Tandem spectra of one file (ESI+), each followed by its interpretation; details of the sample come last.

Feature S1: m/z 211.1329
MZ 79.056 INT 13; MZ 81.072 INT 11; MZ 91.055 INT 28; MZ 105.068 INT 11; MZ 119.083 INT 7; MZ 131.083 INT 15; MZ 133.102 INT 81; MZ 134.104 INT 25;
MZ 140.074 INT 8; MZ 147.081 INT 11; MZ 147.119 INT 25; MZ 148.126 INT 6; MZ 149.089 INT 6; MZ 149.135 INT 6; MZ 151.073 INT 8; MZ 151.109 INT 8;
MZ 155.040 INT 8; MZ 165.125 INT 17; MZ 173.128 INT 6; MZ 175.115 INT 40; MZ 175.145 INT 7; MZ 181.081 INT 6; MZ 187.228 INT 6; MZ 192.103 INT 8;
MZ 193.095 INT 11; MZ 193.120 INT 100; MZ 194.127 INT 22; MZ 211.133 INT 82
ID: Likely formula C12H18O3 ([M+H]+, ion C12H19O3+). RT = 2.4 min

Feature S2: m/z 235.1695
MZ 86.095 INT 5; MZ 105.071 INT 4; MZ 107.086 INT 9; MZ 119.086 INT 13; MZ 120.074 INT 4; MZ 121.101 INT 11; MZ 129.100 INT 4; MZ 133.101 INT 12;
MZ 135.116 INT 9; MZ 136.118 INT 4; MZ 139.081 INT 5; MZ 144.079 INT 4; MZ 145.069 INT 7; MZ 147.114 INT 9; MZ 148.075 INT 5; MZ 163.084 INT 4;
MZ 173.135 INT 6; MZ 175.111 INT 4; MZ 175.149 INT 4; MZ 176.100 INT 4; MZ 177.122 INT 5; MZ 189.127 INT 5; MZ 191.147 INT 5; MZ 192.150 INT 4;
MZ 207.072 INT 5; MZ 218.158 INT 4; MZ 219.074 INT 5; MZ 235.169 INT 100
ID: Neutral losses: C2H6O to 189.127, C2H4O2 to 175.149. Low-mass fragments fit 119.086 C9H11+, 107.086 C8H11+. RT = 2.3 min

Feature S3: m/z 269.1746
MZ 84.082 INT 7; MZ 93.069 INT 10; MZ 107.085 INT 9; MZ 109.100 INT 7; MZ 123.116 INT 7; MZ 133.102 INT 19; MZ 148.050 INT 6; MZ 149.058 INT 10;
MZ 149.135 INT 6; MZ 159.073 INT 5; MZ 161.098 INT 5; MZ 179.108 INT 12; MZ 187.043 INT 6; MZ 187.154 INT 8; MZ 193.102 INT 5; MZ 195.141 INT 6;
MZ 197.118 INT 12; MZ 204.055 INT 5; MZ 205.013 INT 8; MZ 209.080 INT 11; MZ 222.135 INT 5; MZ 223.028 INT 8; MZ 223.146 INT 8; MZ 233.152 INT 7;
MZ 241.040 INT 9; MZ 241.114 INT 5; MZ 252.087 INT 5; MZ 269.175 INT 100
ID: Neutral losses: C6H10O4 to 123.116. Low-mass fragments fit 133.102 C10H13+, 84.082 C5H10N+. Possible markers: 84.082 (lysine or pipecolate immonium). RT = 2.4 min

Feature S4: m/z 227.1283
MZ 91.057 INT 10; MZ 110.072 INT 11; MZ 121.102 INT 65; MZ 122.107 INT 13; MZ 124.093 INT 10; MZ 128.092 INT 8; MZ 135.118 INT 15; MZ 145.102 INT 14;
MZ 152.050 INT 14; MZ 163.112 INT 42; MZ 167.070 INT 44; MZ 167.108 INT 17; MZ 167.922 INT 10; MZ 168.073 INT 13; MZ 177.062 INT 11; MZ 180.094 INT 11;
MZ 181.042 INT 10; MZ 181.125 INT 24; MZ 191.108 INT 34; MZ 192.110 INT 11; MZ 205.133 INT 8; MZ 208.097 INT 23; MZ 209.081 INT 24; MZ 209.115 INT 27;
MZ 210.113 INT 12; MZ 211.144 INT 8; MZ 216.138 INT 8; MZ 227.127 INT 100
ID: Composition C12H19O4+; not identified further. RT = 2.4 min

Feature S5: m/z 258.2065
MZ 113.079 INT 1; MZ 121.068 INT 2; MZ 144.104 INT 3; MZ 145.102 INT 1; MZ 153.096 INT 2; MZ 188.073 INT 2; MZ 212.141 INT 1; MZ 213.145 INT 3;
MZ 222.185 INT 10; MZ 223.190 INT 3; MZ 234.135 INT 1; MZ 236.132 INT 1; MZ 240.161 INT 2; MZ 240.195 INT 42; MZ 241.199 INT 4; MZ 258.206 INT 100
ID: Likely formula C14H27NO3 ([M+H]+, ion C14H28NO3+). RT = 2.3 min.
Annotated peaks: m/z 258.206 C14H28NO3+ (precursor); m/z 240.195 C14H26NO2+ (loss of H2O); m/z 222.185 C14H24NO+ (loss of 2 H2O)

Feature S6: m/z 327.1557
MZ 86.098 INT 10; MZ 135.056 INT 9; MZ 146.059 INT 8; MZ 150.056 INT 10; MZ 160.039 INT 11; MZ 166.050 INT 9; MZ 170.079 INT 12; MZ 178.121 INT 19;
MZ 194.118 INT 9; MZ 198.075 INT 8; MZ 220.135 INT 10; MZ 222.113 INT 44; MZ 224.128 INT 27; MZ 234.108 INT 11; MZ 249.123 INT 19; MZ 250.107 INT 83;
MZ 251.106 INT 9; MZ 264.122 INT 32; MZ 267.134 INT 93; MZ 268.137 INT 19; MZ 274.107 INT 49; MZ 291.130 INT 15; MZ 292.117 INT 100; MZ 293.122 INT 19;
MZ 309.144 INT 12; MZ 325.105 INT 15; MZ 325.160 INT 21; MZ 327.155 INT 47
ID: Ion formula probably C15H23N2O6+. RT = 2.4 min.
Annotated peaks: m/z 327.155 C15H23N2O6+ (precursor); m/z 309.144 C15H21N2O5+ (loss of H2O); m/z 292.117 C15H18NO5+ (loss of H2O + NH3); m/z 274.107 C15H16NO4+ (loss of 2 H2O + NH3); m/z 267.134 C13H19N2O4+ (loss of C2H4O2); m/z 264.122 C14H18NO4+ (loss of CH5NO2); m/z 250.107 C13H16NO4+ (loss of C2H7NO2); m/z 249.123 C13H17N2O3+ (loss of C2H6O3); m/z 224.128 C12H18NO3+; m/z 222.113 C12H16NO3+; m/z 220.135 C13H18NO2+; m/z 194.118 C11H16NO2+; m/z 166.050 C8H8NO3+; m/z 160.039 C9H6NO2+; m/z 150.056 C8H8NO2+; m/z 135.056 C7H7N2O+

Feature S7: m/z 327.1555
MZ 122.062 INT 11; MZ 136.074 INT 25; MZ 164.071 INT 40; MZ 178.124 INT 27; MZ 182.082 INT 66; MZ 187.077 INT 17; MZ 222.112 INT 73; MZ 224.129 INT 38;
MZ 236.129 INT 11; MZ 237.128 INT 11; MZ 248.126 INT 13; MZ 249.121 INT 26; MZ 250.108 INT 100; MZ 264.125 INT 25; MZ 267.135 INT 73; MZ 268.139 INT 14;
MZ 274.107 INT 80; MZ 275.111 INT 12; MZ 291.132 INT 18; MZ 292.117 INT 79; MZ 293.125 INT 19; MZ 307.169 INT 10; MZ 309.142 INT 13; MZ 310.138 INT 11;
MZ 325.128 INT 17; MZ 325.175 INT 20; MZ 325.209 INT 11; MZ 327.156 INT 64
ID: Ion formula probably C15H23N2O6+. RT = 2.5 min.
Annotated peaks: m/z 327.156 C15H23N2O6+ (precursor); m/z 293.125 C15H19NO5+•; m/z 292.117 C15H18NO5+ (loss of H2O + NH3); m/z 274.107 C15H16NO4+ (loss of 2 H2O + NH3); m/z 267.135 C13H19N2O4+ (loss of C2H4O2); m/z 264.125 C14H18NO4+ (loss of CH5NO2); m/z 250.108 C13H16NO4+ (loss of C2H7NO2); m/z 236.129 C13H18NO3+ (loss of C2H5NO3); m/z 224.129 C12H18NO3+; m/z 222.112 C12H16NO3+; m/z 182.082 C9H12NO3+; m/z 164.071 C9H10NO2+

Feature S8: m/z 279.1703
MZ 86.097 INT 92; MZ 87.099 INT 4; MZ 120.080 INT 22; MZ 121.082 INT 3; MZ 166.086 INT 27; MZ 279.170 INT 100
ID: Tentatively H-Leu-Phe-OH, CC(C)CC(N)C(=O)NC(Cc1ccccc1)C(=O)O or a related isomer (C15H22N2O3, [M+H]+). Class: Carboxylic acids and derivatives. RT = 2.4 min.
Annotated peaks: m/z 279.170 C15H23N2O3+ (precursor); m/z 166.086 C9H12NO2+; m/z 120.080 C8H10N+; m/z 86.097 C5H12N+
Possible structures for C15H22N2O3 [M+H]+ (probability): H-Leu-Phe-OH, CC(C)CC(N)C(=O)NC(Cc1ccccc1)C(=O)O, p=0.51; H-Ile-Phe, CCC(C)C(N)C(=O)NC(Cc1ccccc1)C(=O)O, p=0.06; none of these, p=0.43

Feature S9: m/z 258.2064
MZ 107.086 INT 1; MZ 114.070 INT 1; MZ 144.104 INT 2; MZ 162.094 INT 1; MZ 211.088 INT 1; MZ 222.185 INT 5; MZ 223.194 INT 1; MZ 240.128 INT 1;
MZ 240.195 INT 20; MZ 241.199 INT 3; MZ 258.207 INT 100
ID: Ion formula probably C14H28NO3+. A better scan would help confirm this. RT = 2.3 min.
Annotated peaks: m/z 258.207 C14H28NO3+ (precursor); m/z 240.195 C14H26NO2+ (loss of H2O); m/z 222.185 C14H24NO+ (loss of 2 H2O)

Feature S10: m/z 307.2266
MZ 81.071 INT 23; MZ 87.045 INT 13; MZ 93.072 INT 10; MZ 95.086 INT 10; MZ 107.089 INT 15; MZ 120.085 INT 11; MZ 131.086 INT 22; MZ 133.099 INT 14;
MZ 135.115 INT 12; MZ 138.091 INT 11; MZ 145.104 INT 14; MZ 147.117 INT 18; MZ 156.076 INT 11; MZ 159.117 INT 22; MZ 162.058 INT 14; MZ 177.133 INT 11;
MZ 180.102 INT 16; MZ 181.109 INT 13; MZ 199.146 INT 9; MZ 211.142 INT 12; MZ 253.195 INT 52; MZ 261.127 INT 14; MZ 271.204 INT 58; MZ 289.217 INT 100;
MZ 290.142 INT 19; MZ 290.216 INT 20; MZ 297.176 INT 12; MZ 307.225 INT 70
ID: Composition C19H31O3+; not identified further. RT = 2.5 min

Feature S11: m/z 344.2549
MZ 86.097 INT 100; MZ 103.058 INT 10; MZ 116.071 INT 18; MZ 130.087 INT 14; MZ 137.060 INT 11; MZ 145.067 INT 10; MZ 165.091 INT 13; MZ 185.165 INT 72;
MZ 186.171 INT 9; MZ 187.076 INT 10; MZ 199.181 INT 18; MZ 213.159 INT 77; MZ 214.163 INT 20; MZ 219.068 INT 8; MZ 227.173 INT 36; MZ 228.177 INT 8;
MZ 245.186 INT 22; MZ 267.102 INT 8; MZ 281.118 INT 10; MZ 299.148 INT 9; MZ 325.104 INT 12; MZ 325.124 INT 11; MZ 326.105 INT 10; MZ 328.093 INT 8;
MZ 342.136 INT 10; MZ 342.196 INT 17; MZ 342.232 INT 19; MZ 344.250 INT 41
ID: Ion formula probably C17H34N3O4+. RT = 2.5 min.
Annotated peaks: m/z 245.186 C12H25N2O3+ (loss of C5H9NO); m/z 213.159 C11H21N2O2+; m/z 199.181 C11H23N2O+; m/z 187.076 C12H11O2+; m/z 185.165 C10H21N2O+; m/z 165.091 C10H13O2+; m/z 137.060 C8H9O2+; m/z 130.087 C6H12NO2+; m/z 116.071 C5H10NO2+; m/z 86.097 C5H12N+
Possible structures for C17H33N3O4 [M+H]+ (probability): Val-Ile-Ile, CCC(C)C(NC(=O)C(NC(=O)C(N)C(C)C)C(C)CC)C(=O)O, p=0.04; Leu-Val-Ile, CCC(C)C(NC(=O)C(NC(=O)C(N)CC(C)C)C(C)C)C(=O)O, p=0.04; Val-Ile-Leu, CCC(C)C(NC(=O)C(N)C(C)C)C(=O)NC(CC(C)C)C(=O)O, p=0.04; none of these, p=0.88

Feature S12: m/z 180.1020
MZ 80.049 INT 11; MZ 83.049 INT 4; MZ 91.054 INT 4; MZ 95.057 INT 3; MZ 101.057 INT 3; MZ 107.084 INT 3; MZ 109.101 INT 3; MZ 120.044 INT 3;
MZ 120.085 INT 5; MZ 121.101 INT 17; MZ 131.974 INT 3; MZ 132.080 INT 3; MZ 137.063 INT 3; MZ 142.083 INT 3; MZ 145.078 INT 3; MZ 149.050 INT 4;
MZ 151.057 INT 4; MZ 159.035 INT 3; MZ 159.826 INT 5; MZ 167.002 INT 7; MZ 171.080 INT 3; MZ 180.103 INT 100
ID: Likely formula C10H13NO2 ([M+H]+, ion C10H14NO2+). RT = 2.3 min

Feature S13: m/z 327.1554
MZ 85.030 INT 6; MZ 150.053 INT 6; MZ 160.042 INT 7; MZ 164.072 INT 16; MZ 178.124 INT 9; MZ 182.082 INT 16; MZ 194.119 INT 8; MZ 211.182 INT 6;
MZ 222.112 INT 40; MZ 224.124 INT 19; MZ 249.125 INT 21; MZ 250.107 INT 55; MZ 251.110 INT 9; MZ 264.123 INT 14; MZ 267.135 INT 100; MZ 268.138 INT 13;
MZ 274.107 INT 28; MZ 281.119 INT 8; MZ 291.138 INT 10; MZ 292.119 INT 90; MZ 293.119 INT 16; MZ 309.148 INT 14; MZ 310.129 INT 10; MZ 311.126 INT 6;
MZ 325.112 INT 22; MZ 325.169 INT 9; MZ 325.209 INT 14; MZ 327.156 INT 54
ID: Ion formula probably C15H23N2O6+. RT = 2.5 min.
Annotated peaks: m/z 327.156 C15H23N2O6+ (precursor); m/z 311.126 C14H19N2O6+ (loss of CH4); m/z 310.129 C15H20NO6+ (loss of NH3); m/z 292.119 C15H18NO5+ (loss of H2O + NH3); m/z 274.107 C15H16NO4+ (loss of 2 H2O + NH3); m/z 267.135 C13H19N2O4+ (loss of C2H4O2); m/z 264.123 C14H18NO4+ (loss of CH5NO2); m/z 250.107 C13H16NO4+ (loss of C2H7NO2); m/z 249.125 C13H17N2O3+ (loss of C2H6O3); m/z 222.112 C12H16NO3+; m/z 211.182 C12H23N2O+; m/z 194.119 C11H16NO2+; m/z 182.082 C9H12NO3+; m/z 178.124 C11H16NO+; m/z 164.072 C9H10NO2+

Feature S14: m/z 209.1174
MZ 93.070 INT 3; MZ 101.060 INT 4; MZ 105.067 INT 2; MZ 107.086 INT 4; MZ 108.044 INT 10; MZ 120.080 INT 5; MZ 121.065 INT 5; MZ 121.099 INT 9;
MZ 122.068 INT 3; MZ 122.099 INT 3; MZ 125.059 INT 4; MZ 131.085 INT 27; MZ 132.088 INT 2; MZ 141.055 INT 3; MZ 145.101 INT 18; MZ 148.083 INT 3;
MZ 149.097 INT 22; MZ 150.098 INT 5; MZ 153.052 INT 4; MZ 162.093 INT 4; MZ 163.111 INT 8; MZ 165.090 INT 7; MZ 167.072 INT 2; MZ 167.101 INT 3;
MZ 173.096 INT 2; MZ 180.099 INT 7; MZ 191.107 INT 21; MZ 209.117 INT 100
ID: Neutral losses: H2O to 191.107, CH2O2 to 163.111, C2H4O2 to 149.097, CH2O2 + H2O to 145.101. Formula candidates: C12H17O3+ (score 0.93, explains 57%). If C12H17O3+: assigned ions: 191.107 C12H15O2+, 173.096 C12H13O+, 167.072 C9H11O3+, 163.111 C11H15O+, 149.097 C10H13O+, 145.101 C11H13+, 141.055 C7H9O3+, 131.085 C10H11+, 125.059 C7H9O2+, 121.065 C8H9O+, 107.086 C8H11+, 101.060 C5H9O2+, 93.070 C7H9+. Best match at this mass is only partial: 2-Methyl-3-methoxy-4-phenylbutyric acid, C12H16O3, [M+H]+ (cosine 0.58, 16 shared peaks). RT = 2.2 min

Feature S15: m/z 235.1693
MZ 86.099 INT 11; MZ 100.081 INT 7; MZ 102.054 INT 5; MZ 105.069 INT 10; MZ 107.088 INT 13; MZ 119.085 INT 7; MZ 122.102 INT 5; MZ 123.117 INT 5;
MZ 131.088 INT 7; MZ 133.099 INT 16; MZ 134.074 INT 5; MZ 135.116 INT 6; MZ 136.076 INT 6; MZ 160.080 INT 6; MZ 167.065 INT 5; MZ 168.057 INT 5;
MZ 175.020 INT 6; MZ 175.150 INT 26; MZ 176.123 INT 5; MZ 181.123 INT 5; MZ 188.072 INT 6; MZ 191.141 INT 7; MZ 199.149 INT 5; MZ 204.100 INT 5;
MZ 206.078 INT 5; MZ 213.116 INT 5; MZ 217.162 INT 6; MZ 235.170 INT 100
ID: Likely formula C15H22O2 ([M+H]+, ion C15H23O2+). RT = 2.3 min

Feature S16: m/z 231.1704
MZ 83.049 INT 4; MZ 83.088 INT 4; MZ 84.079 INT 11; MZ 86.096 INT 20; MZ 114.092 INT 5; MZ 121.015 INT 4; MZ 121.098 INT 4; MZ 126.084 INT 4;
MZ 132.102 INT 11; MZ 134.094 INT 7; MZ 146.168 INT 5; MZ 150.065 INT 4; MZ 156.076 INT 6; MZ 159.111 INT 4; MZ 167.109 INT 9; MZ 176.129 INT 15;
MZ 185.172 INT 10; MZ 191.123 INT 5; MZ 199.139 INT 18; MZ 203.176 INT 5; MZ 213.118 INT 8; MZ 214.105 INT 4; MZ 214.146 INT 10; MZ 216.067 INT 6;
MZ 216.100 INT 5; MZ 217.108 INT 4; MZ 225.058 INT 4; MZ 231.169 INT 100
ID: Likely formula C11H22N2O3 ([M+H]+, ion C11H23N2O3+). RT = 2.3 min

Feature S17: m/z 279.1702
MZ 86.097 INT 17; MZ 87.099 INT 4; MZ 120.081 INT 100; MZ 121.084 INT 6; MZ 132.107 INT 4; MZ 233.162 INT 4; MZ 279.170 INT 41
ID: Likely formula C15H22N2O3 ([M+H]+, ion C15H23N2O3+). A better scan would help confirm this. RT = 2.3 min.
Annotated peaks: m/z 279.170 C15H23N2O3+ (precursor); m/z 120.081 C8H10N+; m/z 86.097 C5H12N+
Possible structures for C15H22N2O3 [M+H]+ (probability): H-Leu-Phe-OH, CC(C)CC(N)C(=O)NC(Cc1ccccc1)C(=O)O, p=0.08; 2-(2-aminohexanoylamino)-3-phenylpropanoic acid, CCCCC(N)C(=O)NC(Cc1ccccc1)C(=O)O, p=0.03; none of these, p=0.89

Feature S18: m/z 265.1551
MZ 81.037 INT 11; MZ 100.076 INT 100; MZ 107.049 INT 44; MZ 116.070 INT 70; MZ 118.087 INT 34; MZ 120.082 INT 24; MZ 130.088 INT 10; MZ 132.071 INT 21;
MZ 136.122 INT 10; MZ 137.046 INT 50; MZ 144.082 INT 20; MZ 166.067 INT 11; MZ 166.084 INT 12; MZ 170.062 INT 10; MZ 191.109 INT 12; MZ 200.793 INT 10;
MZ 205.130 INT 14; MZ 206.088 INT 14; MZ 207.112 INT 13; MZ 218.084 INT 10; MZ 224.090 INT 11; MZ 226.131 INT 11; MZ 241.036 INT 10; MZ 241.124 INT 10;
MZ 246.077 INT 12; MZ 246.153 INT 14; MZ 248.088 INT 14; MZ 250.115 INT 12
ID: Likely formula C14H20N2O3 ([M+H]+, ion C14H21N2O3+). RT = 2.5 min.
Annotated peaks: m/z 226.131 C11H18N2O3+•; m/z 207.112 C11H15N2O2+ (loss of C3H6O); m/z 137.046 C7H7NO2+•; m/z 120.082 C8H10N+; m/z 118.087 C5H12NO2+; m/z 116.070 C5H10NO2+; m/z 107.049 C7H7O+; m/z 100.076 C5H10NO+

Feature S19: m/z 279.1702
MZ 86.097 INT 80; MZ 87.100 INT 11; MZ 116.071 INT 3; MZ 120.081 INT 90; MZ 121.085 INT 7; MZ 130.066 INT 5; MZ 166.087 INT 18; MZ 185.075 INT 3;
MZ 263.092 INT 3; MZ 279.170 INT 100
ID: Tentatively H-Leu-Phe-OH, CC(C)CC(N)C(=O)NC(Cc1ccccc1)C(=O)O or a related isomer (C15H22N2O3, [M+H]+). Class: Carboxylic acids and derivatives. RT = 2.4 min.
Annotated peaks: m/z 279.170 C15H23N2O3+ (precursor); m/z 166.087 C9H12NO2+; m/z 130.066 C9H8N+; m/z 120.081 C8H10N+; m/z 86.097 C5H12N+
Possible structures for C15H22N2O3 [M+H]+ (probability): H-Leu-Phe-OH, CC(C)CC(N)C(=O)NC(Cc1ccccc1)C(=O)O, p=0.51; H-Ile-Phe, CCC(C)C(N)C(=O)NC(Cc1ccccc1)C(=O)O, p=0.06; none of these, p=0.43

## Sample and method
Organism or sample type: Mus musculus
MS platform: maXis
Run details: material: cecum; treatment: saline, Streptococcus
Dataset: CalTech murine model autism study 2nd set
